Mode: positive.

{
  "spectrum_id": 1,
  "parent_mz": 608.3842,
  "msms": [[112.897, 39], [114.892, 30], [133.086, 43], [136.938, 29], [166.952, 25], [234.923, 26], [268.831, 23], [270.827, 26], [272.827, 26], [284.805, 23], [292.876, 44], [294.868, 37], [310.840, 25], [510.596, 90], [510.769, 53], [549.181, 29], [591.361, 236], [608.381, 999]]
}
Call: Precursor loses NH3 to 591.361. Elutes at 0.4 min.

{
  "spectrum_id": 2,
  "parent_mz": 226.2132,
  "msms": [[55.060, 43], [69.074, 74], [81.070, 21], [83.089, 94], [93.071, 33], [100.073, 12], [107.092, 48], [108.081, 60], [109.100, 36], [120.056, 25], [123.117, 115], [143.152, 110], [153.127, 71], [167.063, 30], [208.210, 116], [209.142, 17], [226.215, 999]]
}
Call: Unassigned. Elutes at 0.9 min.

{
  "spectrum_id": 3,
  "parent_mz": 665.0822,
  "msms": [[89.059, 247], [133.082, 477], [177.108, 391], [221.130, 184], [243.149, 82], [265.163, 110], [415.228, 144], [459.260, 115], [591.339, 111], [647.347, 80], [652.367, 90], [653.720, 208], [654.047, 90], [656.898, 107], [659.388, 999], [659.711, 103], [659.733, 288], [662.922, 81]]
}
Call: Small ions: 89.059 C4H9O2+. Possible markers: 89.059 (polyethylene glycol unit). Elutes at 0.3 min.

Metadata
Organism: Mus musculus
Sample metadata: material: dorsal root ganglia; strain: C57BL/6; treatment: high-fat diet plus streptozotocin; time: 16 weeks of age
Study: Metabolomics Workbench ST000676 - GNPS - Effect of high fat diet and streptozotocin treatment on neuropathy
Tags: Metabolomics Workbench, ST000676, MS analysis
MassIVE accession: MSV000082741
